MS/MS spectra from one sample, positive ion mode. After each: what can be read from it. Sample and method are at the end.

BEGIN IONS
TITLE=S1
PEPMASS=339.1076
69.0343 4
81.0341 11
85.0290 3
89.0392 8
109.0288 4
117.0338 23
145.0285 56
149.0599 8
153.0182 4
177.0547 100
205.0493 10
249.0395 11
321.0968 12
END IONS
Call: Tentatively HY-N2723, COc1cc(C=CC(=O)OCC2OC(O)C(O)C(O)C2O)ccc1O or a related isomer (C16H20O9, [M+H-H2O]+). Class: Cinnamic acids and derivatives. (p = 0.51). CE 27.5.
Peak assignments: m/z 321.0968 C16H17O7+; m/z 249.0395 C12H9O6+; m/z 205.0493 C11H9O4+; m/z 177.0547 C10H9O3+; m/z 153.0182 C7H5O4+; m/z 149.0599 C9H9O2+; m/z 145.0285 C9H5O2+; m/z 117.0338 C8H5O+; m/z 109.0288 C6H5O2+; m/z 89.0392 C7H5+; m/z 81.0341 C5H5O+; m/z 69.0343 C4H5O+
Ranked candidates for C16H20O9 [M+H-H2O]+: 0.19 HY-N2723, COc1cc(C=CC(=O)OCC2OC(O)C(O)C(O)C2O)ccc1O; 0.14 Feruloyl Hexoside, COc1cc(C=CC(=O)OC2OC(CO)C(O)C(O)C2O)ccc1O; 0.67 other

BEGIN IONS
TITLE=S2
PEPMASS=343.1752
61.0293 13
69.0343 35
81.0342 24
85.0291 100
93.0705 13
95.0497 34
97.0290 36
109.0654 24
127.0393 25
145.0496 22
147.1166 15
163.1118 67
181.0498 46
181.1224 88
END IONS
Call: C17H27O7+; most likely C17H26O7 as [M+H]+. No structure assigned. (p = 0.73). CE 27.5.
Peak assignments: m/z 181.1224 C11H17O2+; m/z 181.0498 C9H9O4+; m/z 163.1118 C11H15O+; m/z 147.1166 C11H15+; m/z 145.0496 C6H9O4+; m/z 127.0393 C6H7O3+; m/z 109.0654 C7H9O+; m/z 97.0290 C5H5O2+; m/z 95.0497 C6H7O+; m/z 93.0705 C7H9+; m/z 85.0291 C4H5O2+; m/z 81.0342 C5H5O+; m/z 69.0343 C4H5O+; m/z 61.0293 C2H5O2+
Ranked candidates for C17H26O7 [M+H]+: 0.13 Jasmolone glucoside, CCC=CCC1=C(C)C(OC2OC(CO)C(O)C(O)C2O)CC1=O; 0.87 other

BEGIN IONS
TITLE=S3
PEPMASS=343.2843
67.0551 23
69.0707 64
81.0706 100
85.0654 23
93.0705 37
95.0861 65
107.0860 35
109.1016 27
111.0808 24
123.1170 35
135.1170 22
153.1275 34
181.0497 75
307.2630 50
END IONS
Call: C20H39O4+; most likely C20H38O4 as [M+H]+. No structure assigned. (p = 0.75). CE 27.5.
Peak assignments: m/z 307.2630 C20H35O2+; m/z 153.1275 C10H17O+; m/z 135.1170 C10H15+; m/z 123.1170 C9H15+; m/z 111.0808 C7H11O+; m/z 109.1016 C8H13+; m/z 107.0860 C8H11+; m/z 95.0861 C7H11+; m/z 93.0705 C7H9+; m/z 85.0654 C5H9O+; m/z 81.0706 C6H9+; m/z 69.0707 C5H9+; m/z 67.0551 C5H7+

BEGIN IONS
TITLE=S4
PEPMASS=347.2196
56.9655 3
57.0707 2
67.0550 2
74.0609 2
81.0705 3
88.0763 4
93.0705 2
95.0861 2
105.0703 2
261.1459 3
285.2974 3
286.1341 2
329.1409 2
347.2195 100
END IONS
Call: Small ions: 105.0703 C8H9+, 95.0861 C7H11+, 93.0705 C7H9+, 88.0763 C4H10NO+. CE 27.5.

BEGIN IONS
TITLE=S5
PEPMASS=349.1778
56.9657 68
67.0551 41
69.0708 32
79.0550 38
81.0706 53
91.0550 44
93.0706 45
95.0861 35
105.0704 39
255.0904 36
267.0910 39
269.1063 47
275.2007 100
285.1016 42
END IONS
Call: Reads as metal adduct ion. (p = 0.51). CE 27.5.

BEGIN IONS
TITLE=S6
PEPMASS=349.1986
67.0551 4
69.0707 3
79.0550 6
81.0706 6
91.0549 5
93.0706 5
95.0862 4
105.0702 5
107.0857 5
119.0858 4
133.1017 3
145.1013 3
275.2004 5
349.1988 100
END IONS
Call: C18H30NaO5+; most likely C18H30O5 as [M+Na]+. No structure assigned. (p = 0.80). CE 27.5.
Peak assignments: m/z 349.1988 C18H30NaO5+ precursor; m/z 275.2004 C18H27O2+; m/z 145.1013 C11H13+; m/z 133.1017 C10H13+; m/z 119.0858 C9H11+; m/z 107.0857 C8H11+; m/z 105.0702 C8H9+; m/z 95.0862 C7H11+; m/z 93.0706 C7H9+; m/z 91.0549 C7H7+; m/z 81.0706 C6H9+; m/z 79.0550 C6H7+; m/z 69.0707 C5H9+; m/z 67.0551 C5H7+

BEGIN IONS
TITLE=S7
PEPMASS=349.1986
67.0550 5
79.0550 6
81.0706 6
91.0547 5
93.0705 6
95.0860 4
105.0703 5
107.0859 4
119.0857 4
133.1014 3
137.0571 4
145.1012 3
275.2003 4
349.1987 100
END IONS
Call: C18H30NaO5+; most likely C18H30O5 as [M+Na]+. No structure assigned. (p = 0.80). CE 27.5.
Peak assignments: m/z 349.1987 C18H30NaO5+ precursor; m/z 275.2003 C18H27O2+; m/z 145.1012 C11H13+; m/z 137.0571 C6H10NaO2+; m/z 133.1014 C10H13+; m/z 119.0857 C9H11+; m/z 107.0859 C8H11+; m/z 105.0703 C8H9+; m/z 95.0860 C7H11+; m/z 93.0705 C7H9+; m/z 91.0547 C7H7+; m/z 81.0706 C6H9+; m/z 79.0550 C6H7+; m/z 67.0550 C5H7+

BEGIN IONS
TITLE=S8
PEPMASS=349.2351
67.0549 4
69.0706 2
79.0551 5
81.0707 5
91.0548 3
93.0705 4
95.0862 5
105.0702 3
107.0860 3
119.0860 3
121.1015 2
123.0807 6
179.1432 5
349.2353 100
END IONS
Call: Best ion formula, uncertain: C19H34NaO4+. (p = 0.54). CE 27.5.
Peak assignments: m/z 349.2353 C19H34NaO4+ precursor; m/z 179.1432 C12H19O+; m/z 123.0807 C8H11O+; m/z 121.1015 C9H13+; m/z 119.0860 C9H11+; m/z 107.0860 C8H11+; m/z 105.0702 C8H9+; m/z 95.0862 C7H11+; m/z 93.0705 C7H9+; m/z 91.0548 C7H7+; m/z 81.0707 C6H9+; m/z 79.0551 C6H7+; m/z 69.0706 C5H9+; m/z 67.0549 C5H7+

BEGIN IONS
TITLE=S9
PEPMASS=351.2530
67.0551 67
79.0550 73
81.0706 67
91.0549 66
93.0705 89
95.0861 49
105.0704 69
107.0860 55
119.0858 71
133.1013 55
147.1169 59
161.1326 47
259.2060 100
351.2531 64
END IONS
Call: C21H35O4+; most likely C21H34O4 as [M+H]+. No structure assigned. (p = 0.93). CE 27.5.
Peak assignments: m/z 351.2531 C21H35O4+ precursor; m/z 259.2060 C18H27O+; m/z 161.1326 C12H17+; m/z 147.1169 C11H15+; m/z 133.1013 C10H13+; m/z 119.0858 C9H11+; m/z 107.0860 C8H11+; m/z 105.0704 C8H9+; m/z 95.0861 C7H11+; m/z 93.0705 C7H9+; m/z 91.0549 C7H7+; m/z 81.0706 C6H9+; m/z 79.0550 C6H7+; m/z 67.0551 C5H7+

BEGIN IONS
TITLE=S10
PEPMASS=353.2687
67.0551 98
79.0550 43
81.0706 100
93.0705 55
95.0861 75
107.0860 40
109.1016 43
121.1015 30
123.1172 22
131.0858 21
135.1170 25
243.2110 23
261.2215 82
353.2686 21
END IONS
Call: A weak lead: MG 18:3, C21H36O4, [M+H]+. (p = 0.57). CE 27.5.
Peak assignments: m/z 353.2686 C21H37O4+ precursor; m/z 261.2215 C18H29O+; m/z 243.2110 C18H27+; m/z 135.1170 C10H15+; m/z 131.0858 C10H11+; m/z 123.1172 C9H15+; m/z 121.1015 C9H13+; m/z 109.1016 C8H13+; m/z 107.0860 C8H11+; m/z 95.0861 C7H11+; m/z 93.0705 C7H9+; m/z 81.0706 C6H9+; m/z 79.0550 C6H7+; m/z 67.0551 C5H7+

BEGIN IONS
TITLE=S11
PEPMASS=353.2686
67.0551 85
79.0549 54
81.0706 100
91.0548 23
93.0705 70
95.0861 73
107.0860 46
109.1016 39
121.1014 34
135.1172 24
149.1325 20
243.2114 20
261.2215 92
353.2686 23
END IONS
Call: A weak lead: MG 18:3, C21H36O4, [M+H]+. (p = 0.57). CE 27.5.
Peak assignments: m/z 353.2686 C21H37O4+ precursor; m/z 261.2215 C18H29O+; m/z 243.2114 C18H27+; m/z 149.1325 C11H17+; m/z 135.1172 C10H15+; m/z 121.1014 C9H13+; m/z 109.1016 C8H13+; m/z 107.0860 C8H11+; m/z 95.0861 C7H11+; m/z 93.0705 C7H9+; m/z 91.0548 C7H7+; m/z 81.0706 C6H9+; m/z 79.0549 C6H7+; m/z 67.0551 C5H7+

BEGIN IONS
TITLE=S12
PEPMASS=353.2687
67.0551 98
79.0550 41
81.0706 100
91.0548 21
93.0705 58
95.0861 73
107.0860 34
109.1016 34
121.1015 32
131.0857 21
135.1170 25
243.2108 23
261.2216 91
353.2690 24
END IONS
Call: A weak lead: MG 18:3, C21H36O4, [M+H]+. (p = 0.57). CE 27.5.
Peak assignments: m/z 353.2690 C21H37O4+ precursor; m/z 261.2216 C18H29O+; m/z 243.2108 C18H27+; m/z 135.1170 C10H15+; m/z 131.0857 C10H11+; m/z 121.1015 C9H13+; m/z 109.1016 C8H13+; m/z 107.0860 C8H11+; m/z 95.0861 C7H11+; m/z 93.0705 C7H9+; m/z 91.0548 C7H7+; m/z 81.0706 C6H9+; m/z 79.0550 C6H7+; m/z 67.0551 C5H7+

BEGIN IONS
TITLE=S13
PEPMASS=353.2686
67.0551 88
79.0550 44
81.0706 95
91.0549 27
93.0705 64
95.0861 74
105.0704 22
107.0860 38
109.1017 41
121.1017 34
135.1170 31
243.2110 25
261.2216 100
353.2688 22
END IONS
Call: A weak lead: MG 18:3, C21H36O4, [M+H]+. (p = 0.57). CE 27.5.
Peak assignments: m/z 353.2688 C21H37O4+ precursor; m/z 261.2216 C18H29O+; m/z 243.2110 C18H27+; m/z 135.1170 C10H15+; m/z 121.1017 C9H13+; m/z 109.1017 C8H13+; m/z 107.0860 C8H11+; m/z 105.0704 C8H9+; m/z 95.0861 C7H11+; m/z 93.0705 C7H9+; m/z 91.0549 C7H7+; m/z 81.0706 C6H9+; m/z 79.0550 C6H7+; m/z 67.0551 C5H7+

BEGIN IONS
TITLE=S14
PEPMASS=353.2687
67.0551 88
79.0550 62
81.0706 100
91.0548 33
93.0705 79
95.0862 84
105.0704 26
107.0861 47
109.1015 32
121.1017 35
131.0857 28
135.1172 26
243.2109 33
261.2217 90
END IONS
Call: A weak lead: MG 18:3, C21H36O4, [M+H]+. (p = 0.57). CE 27.5.
Peak assignments: m/z 261.2217 C18H29O+; m/z 243.2109 C18H27+; m/z 135.1172 C10H15+; m/z 131.0857 C10H11+; m/z 121.1017 C9H13+; m/z 109.1015 C8H13+; m/z 107.0861 C8H11+; m/z 105.0704 C8H9+; m/z 95.0862 C7H11+; m/z 93.0705 C7H9+; m/z 91.0548 C7H7+; m/z 81.0706 C6H9+; m/z 79.0550 C6H7+; m/z 67.0551 C5H7+

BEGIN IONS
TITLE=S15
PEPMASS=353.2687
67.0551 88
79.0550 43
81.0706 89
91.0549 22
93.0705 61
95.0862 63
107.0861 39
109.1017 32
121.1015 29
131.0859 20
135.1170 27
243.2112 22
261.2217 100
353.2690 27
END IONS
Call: A weak lead: MG 18:3, C21H36O4, [M+H]+. (p = 0.57). CE 27.5.
Peak assignments: m/z 353.2690 C21H37O4+ precursor; m/z 261.2217 C18H29O+; m/z 243.2112 C18H27+; m/z 135.1170 C10H15+; m/z 131.0859 C10H11+; m/z 121.1015 C9H13+; m/z 109.1017 C8H13+; m/z 107.0861 C8H11+; m/z 95.0862 C7H11+; m/z 93.0705 C7H9+; m/z 91.0549 C7H7+; m/z 81.0706 C6H9+; m/z 79.0550 C6H7+; m/z 67.0551 C5H7+

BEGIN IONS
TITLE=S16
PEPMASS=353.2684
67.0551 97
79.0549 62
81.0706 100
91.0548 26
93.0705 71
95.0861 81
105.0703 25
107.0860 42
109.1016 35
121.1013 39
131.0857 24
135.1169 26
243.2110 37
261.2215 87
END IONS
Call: A weak lead: MG 18:3, C21H36O4, [M+H]+. (p = 0.57). CE 27.5.
Peak assignments: m/z 261.2215 C18H29O+; m/z 243.2110 C18H27+; m/z 135.1169 C10H15+; m/z 131.0857 C10H11+; m/z 121.1013 C9H13+; m/z 109.1016 C8H13+; m/z 107.0860 C8H11+; m/z 105.0703 C8H9+; m/z 95.0861 C7H11+; m/z 93.0705 C7H9+; m/z 91.0548 C7H7+; m/z 81.0706 C6H9+; m/z 79.0549 C6H7+; m/z 67.0551 C5H7+

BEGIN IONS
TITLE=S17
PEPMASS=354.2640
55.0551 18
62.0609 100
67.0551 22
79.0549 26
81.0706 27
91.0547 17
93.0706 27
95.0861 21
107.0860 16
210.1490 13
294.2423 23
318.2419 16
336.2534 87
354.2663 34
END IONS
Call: C20H36NO4+; most likely C20H35NO4 as [M+H]+. No structure assigned. (p = 0.79). CE 27.5.
Peak assignments: m/z 354.2663 C20H36NO4+ precursor; m/z 336.2534 C20H34NO3+; m/z 210.1490 C12H20NO2+; m/z 107.0860 C8H11+; m/z 95.0861 C7H11+; m/z 93.0706 C7H9+; m/z 91.0547 C7H7+; m/z 81.0706 C6H9+; m/z 79.0549 C6H7+; m/z 67.0551 C5H7+; m/z 62.0609 C2H8NO+; m/z 55.0551 C4H7+

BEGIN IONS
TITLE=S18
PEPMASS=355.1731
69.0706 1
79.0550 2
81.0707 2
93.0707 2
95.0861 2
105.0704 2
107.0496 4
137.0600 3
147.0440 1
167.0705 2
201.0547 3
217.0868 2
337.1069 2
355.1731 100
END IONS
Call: Best ion formula, uncertain: C16H28NaO7+. This spectrum alone may not be enough to confirm it. (p = 0.60). CE 27.5.
Peak assignments: m/z 355.1731 C16H28NaO7+ precursor; m/z 217.0868 C13H13O3+; m/z 167.0705 C9H11O3+; m/z 147.0440 C9H7O2+; m/z 137.0600 C8H9O2+; m/z 107.0496 C7H7O+; m/z 105.0704 C8H9+; m/z 95.0861 C7H11+; m/z 93.0707 C7H9+; m/z 81.0707 C6H9+; m/z 79.0550 C6H7+; m/z 69.0706 C5H9+

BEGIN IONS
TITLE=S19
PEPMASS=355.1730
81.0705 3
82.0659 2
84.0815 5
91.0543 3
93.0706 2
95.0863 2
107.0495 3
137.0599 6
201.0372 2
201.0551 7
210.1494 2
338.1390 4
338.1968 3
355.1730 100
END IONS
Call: Small ions: 137.0599 C8H9O2+, 107.0495 C7H7O+, 91.0543 C7H7+. Often a marker: 91.0543 (benzyl or tropylium); isomers are possible. CE 27.5.

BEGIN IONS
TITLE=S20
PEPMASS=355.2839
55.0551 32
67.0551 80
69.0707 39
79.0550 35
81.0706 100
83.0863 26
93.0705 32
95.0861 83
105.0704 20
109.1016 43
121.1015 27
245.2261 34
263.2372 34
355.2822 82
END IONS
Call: Small ions: 121.1015 C9H13+, 109.1016 C8H13+, 105.0704 C8H9+, 95.0861 C7H11+, 93.0705 C7H9+. CE 27.5.

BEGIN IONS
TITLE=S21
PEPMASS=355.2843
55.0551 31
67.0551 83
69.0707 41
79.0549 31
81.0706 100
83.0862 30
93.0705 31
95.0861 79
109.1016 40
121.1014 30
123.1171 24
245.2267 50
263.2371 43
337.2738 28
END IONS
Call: C21H39O4+; most likely C21H38O4 as [M+H]+. No structure assigned. (p = 0.97). CE 27.5.
Peak assignments: m/z 337.2738 C21H37O3+; m/z 263.2371 C18H31O+; m/z 245.2267 C18H29+; m/z 123.1171 C9H15+; m/z 121.1014 C9H13+; m/z 109.1016 C8H13+; m/z 95.0861 C7H11+; m/z 93.0705 C7H9+; m/z 83.0862 C6H11+; m/z 81.0706 C6H9+; m/z 79.0549 C6H7+; m/z 69.0707 C5H9+; m/z 67.0551 C5H7+; m/z 55.0551 C4H7+

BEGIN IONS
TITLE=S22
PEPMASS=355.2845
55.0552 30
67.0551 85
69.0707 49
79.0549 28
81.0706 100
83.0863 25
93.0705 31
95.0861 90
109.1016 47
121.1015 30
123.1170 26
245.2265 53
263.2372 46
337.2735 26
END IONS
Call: C21H39O4+; most likely C21H38O4 as [M+H]+. No structure assigned. (p = 0.97). CE 27.5.
Peak assignments: m/z 337.2735 C21H37O3+; m/z 263.2372 C18H31O+; m/z 245.2265 C18H29+; m/z 123.1170 C9H15+; m/z 121.1015 C9H13+; m/z 109.1016 C8H13+; m/z 95.0861 C7H11+; m/z 93.0705 C7H9+; m/z 83.0863 C6H11+; m/z 81.0706 C6H9+; m/z 79.0549 C6H7+; m/z 69.0707 C5H9+; m/z 67.0551 C5H7+; m/z 55.0552 C4H7+

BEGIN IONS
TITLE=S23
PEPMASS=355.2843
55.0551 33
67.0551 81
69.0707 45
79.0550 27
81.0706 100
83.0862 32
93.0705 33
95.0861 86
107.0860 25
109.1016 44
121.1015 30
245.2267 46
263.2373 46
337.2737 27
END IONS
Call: C21H39O4+; most likely C21H38O4 as [M+H]+. No structure assigned. (p = 0.97). CE 27.5.
Peak assignments: m/z 337.2737 C21H37O3+; m/z 263.2373 C18H31O+; m/z 245.2267 C18H29+; m/z 121.1015 C9H13+; m/z 109.1016 C8H13+; m/z 107.0860 C8H11+; m/z 95.0861 C7H11+; m/z 93.0705 C7H9+; m/z 83.0862 C6H11+; m/z 81.0706 C6H9+; m/z 79.0550 C6H7+; m/z 69.0707 C5H9+; m/z 67.0551 C5H7+; m/z 55.0551 C4H7+

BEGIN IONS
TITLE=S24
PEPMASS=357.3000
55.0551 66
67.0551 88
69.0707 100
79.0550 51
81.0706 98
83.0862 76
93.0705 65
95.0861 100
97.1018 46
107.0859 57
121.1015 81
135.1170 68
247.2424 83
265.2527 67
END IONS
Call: A weak lead: MG 18:1, C21H40O4, [M+H]+. (p = 0.51). CE 27.5.
Peak assignments: m/z 265.2527 C18H33O+; m/z 247.2424 C18H31+; m/z 135.1170 C10H15+; m/z 121.1015 C9H13+; m/z 107.0859 C8H11+; m/z 97.1018 C7H13+; m/z 95.0861 C7H11+; m/z 93.0705 C7H9+; m/z 83.0862 C6H11+; m/z 81.0706 C6H9+; m/z 79.0550 C6H7+; m/z 69.0707 C5H9+; m/z 67.0551 C5H7+; m/z 55.0551 C4H7+

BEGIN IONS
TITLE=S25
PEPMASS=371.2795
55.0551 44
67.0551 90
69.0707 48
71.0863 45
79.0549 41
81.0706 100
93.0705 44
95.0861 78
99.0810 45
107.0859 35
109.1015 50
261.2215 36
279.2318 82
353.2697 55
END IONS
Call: C21H39O5+; most likely C21H38O5 as [M+H]+. No structure assigned. (p = 0.72). CE 27.5.
Peak assignments: m/z 353.2697 C21H37O4+; m/z 279.2318 C18H31O2+; m/z 261.2215 C18H29O+; m/z 109.1015 C8H13+; m/z 107.0859 C8H11+; m/z 99.0810 C6H11O+; m/z 95.0861 C7H11+; m/z 93.0705 C7H9+; m/z 81.0706 C6H9+; m/z 79.0549 C6H7+; m/z 71.0863 C5H11+; m/z 69.0707 C5H9+; m/z 67.0551 C5H7+; m/z 55.0551 C4H7+

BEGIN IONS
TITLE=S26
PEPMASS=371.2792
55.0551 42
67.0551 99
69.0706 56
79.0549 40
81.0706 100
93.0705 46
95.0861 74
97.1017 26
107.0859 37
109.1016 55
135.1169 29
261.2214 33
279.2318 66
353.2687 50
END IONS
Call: C21H39O5+; most likely C21H38O5 as [M+H]+. No structure assigned. (p = 0.71). CE 27.5.
Peak assignments: m/z 353.2687 C21H37O4+; m/z 279.2318 C18H31O2+; m/z 261.2214 C18H29O+; m/z 135.1169 C10H15+; m/z 109.1016 C8H13+; m/z 107.0859 C8H11+; m/z 97.1017 C7H13+; m/z 95.0861 C7H11+; m/z 93.0705 C7H9+; m/z 81.0706 C6H9+; m/z 79.0549 C6H7+; m/z 69.0706 C5H9+; m/z 67.0551 C5H7+; m/z 55.0551 C4H7+

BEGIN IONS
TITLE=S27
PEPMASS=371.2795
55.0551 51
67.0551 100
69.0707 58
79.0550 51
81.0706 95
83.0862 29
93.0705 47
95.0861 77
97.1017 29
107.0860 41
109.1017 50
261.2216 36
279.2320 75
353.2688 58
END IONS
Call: C21H39O5+; most likely C21H38O5 as [M+H]+. No structure assigned. (p = 0.71). CE 27.5.
Peak assignments: m/z 353.2688 C21H37O4+; m/z 279.2320 C18H31O2+; m/z 261.2216 C18H29O+; m/z 109.1017 C8H13+; m/z 107.0860 C8H11+; m/z 97.1017 C7H13+; m/z 95.0861 C7H11+; m/z 93.0705 C7H9+; m/z 83.0862 C6H11+; m/z 81.0706 C6H9+; m/z 79.0550 C6H7+; m/z 69.0707 C5H9+; m/z 67.0551 C5H7+; m/z 55.0551 C4H7+

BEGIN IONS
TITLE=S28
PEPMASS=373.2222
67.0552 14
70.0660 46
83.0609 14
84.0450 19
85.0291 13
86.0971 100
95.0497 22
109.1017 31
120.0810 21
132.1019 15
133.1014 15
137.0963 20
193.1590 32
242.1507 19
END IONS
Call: Losses from the precursor: C6H12O6 to 193.1590. Small ions: 137.0963 C9H13O+, 133.1014 C10H13+, 132.1019 C6H14NO2+, 120.0810 C8H10N+, 109.1017 C8H13+, 95.0497 C6H7O+, 85.0291 C4H5O2+, 84.0450 C4H6NO+, 83.0609 C4H7N2+. Often a marker: 120.0810 (phenylalanine immonium), 84.0450 (glutamate or glutamine fragment); isomers are possible. CE 27.5.

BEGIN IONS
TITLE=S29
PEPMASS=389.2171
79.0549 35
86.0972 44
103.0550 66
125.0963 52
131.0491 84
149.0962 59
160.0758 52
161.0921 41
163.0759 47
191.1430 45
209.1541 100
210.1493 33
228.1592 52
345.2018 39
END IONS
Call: Losses from the precursor: C6H12O6 to 209.1541. Small ions: 161.0921 C6H13N2O3+, 149.0962 C10H13O+, 125.0963 C8H13O+. CE 27.5.

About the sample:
Organism listed for the study: Phyllostachys edulis
Instrument: Q Exactive
Data set: Reference metabolome of Phyllostachys edulis, several tissues, redundant spectra removed
